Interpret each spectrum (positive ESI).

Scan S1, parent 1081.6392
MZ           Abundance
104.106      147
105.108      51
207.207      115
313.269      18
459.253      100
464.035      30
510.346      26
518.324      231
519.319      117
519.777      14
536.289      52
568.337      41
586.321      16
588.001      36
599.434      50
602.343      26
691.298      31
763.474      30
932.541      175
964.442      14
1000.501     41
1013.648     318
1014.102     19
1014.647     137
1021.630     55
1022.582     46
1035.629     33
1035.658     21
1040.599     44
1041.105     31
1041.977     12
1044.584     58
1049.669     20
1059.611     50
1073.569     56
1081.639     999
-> Precursor loses CH2O2 to 1035.629. Low-mass fragments fit 104.106 C5H14NO+. Often a marker: 104.106 (choline); isomers are possible. No formula scored well. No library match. Eluted at 683 s.

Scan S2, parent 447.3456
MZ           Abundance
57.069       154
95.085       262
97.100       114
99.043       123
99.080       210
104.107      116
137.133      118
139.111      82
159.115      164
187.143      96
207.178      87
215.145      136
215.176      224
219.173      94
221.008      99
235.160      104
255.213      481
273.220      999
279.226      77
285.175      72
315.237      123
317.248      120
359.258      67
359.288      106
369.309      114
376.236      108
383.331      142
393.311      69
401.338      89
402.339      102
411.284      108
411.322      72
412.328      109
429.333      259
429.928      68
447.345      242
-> Precursor loses H2O to 429.333, CH2O2 + H2O to 383.331. Tentative composition C28H47O4+. (p = 0.84). Eluted at 673 s.

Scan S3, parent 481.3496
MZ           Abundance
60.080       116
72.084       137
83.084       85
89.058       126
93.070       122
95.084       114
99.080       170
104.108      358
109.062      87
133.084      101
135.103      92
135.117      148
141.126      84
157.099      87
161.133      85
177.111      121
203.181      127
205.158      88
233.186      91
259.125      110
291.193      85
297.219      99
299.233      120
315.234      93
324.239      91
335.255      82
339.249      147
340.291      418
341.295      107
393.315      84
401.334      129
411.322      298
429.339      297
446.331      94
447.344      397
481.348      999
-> Low-mass fragments fit 161.133 C12H17+, 135.117 C10H15+, 104.108 C5H14NO+, 93.070 C7H9+, 89.058 C4H9O2+, 83.084 C6H11+, 60.080 C3H10N+. Often a marker: 104.108 (choline), 89.058 (polyethylene glycol unit); isomers are possible. No formula scored well. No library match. Eluted at 680 s.

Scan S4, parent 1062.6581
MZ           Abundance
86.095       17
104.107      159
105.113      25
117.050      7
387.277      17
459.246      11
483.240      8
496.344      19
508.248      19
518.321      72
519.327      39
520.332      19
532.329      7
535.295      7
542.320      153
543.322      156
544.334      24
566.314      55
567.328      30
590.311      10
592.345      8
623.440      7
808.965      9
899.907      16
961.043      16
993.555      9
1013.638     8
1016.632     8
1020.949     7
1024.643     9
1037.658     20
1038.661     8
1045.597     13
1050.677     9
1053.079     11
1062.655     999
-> Tentative composition C52H100N2NaO14P2+. What was isolated is the M+1 isotope of that ion. Eluted at 675 s.

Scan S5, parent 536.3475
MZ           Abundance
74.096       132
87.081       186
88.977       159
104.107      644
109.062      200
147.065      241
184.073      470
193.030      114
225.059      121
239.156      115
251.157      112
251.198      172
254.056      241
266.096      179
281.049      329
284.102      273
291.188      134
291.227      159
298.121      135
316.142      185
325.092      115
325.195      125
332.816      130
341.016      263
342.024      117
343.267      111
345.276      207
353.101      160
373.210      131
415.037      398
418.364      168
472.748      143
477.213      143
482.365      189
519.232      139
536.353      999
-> Low-mass fragments fit 104.107 C5H14NO+, 87.081 C5H11O+, 74.096 C4H12N+. Often a marker: 104.107 (choline); isomers are possible. No formula scored well. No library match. Eluted at 680 s.

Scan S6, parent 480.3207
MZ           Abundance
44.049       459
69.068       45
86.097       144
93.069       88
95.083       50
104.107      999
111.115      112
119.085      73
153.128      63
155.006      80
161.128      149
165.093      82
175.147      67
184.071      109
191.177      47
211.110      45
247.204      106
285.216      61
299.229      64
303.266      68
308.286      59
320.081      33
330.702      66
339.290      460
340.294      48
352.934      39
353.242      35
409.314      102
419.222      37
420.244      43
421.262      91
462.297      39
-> Low-mass fragments fit 153.128 C10H17O+, 119.085 C9H11+, 104.107 C5H14NO+, 86.097 C5H12N+, 44.049 C2H6N+. Often a marker: 104.107 (choline); isomers are possible. No formula scored well. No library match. Eluted at 681 s.

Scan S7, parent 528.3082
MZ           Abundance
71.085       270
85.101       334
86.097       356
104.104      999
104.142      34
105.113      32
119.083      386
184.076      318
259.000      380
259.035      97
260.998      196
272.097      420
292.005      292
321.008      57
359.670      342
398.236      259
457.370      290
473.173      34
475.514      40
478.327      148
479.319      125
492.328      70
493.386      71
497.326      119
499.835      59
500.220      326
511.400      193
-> Low-mass fragments fit 86.097 C5H12N+, 85.101 C6H13+, 71.085 C5H11+. Often a marker: 86.097 (leucine or isoleucine immonium); isomers are possible. No formula scored well. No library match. Eluted at 684 s.

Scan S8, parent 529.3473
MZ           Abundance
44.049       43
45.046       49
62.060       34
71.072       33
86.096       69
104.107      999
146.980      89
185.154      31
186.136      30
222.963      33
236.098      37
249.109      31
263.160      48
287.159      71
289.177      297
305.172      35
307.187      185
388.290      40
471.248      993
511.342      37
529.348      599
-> Low-mass fragments fit 104.107 C5H14NO+, 86.096 C5H12N+. Often a marker: 104.107 (choline); isomers are possible. No formula scored well. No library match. Eluted at 678 s.

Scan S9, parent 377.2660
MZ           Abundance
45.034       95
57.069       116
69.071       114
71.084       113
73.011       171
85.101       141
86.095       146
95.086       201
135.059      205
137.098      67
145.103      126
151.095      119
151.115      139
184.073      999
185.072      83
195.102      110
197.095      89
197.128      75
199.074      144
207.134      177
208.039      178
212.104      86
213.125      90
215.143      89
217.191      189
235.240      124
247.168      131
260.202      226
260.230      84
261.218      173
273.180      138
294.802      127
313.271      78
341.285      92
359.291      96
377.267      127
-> Low-mass fragments fit 95.086 C7H11+, 86.095 C5H12N+, 85.101 C6H13+, 71.084 C5H11+, 69.071 C5H9+, 57.069 C4H9+, 45.034 C2H5O+. No formula scored well. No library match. Eluted at 689 s.

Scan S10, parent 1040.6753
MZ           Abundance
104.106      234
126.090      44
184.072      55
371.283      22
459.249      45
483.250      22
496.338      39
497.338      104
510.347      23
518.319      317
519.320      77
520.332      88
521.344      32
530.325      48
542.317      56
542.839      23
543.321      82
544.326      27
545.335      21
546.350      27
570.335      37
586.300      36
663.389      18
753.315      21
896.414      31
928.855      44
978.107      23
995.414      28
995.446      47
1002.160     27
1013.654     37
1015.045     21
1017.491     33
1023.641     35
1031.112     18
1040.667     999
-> Tentative composition C52H101N2O14P2+. What was isolated is the M+1 isotope of that ion. (p = 0.68). Eluted at 676 s.

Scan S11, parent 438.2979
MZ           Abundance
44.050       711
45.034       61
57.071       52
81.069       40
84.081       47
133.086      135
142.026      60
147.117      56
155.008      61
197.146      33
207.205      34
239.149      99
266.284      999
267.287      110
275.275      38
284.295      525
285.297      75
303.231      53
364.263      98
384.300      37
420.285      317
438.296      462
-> Precursor loses H2O to 420.285. Probably LPE O-16:1, C21H44NO6P, as [M+H]+. (p = 0.72). Eluted at 688 s.

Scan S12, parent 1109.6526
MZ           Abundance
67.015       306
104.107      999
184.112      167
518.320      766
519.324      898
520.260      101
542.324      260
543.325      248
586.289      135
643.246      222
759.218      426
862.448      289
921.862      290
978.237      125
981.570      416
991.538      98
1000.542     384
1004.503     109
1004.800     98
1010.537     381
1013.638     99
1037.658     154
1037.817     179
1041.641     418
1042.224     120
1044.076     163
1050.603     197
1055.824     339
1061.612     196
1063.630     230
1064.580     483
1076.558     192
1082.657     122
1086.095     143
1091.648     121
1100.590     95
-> Tentative composition C56H100N2NaO14P2+. This ion alone may not settle the call. Eluted at 676 s.

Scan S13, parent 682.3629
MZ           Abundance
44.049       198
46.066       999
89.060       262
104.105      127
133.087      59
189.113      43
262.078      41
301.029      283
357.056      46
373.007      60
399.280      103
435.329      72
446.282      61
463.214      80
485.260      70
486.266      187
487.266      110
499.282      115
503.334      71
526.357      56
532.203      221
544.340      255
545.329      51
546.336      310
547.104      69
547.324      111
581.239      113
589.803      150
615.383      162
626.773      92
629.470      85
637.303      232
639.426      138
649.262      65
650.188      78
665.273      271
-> Precursor loses C2H7N to 637.303. Low-mass fragments fit 89.060 C4H9O2+, 46.066 C2H8N+, 44.049 C2H6N+. Often a marker: 89.060 (polyethylene glycol unit); isomers are possible. No formula scored well. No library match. Eluted at 690 s.

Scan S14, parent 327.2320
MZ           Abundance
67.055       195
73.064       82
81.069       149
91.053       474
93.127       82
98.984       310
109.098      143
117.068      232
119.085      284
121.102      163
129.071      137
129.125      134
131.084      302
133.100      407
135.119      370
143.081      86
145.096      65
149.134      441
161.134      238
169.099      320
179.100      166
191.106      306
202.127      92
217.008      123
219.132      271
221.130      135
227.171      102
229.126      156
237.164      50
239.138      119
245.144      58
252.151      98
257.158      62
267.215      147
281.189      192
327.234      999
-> Precursor loses C2H6O to 281.189. Tentative composition C22H31O2+. Eluted at 682 s.

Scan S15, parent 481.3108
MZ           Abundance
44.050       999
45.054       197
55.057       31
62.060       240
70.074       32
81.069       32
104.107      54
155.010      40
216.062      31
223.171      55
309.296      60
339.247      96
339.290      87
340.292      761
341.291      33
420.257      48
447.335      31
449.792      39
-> Precursor loses C2H8NO4P to 340.292. Low-mass fragments fit 104.107 C5H14NO+, 62.060 C2H8NO+, 44.050 C2H6N+. No formula scored well. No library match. Eluted at 684 s.

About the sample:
Source: Homo sapiens
Acquired on: 6545 Q-TOF LC/MS
Dose: 5 uL injection
Method: reversed-phase LC
Project: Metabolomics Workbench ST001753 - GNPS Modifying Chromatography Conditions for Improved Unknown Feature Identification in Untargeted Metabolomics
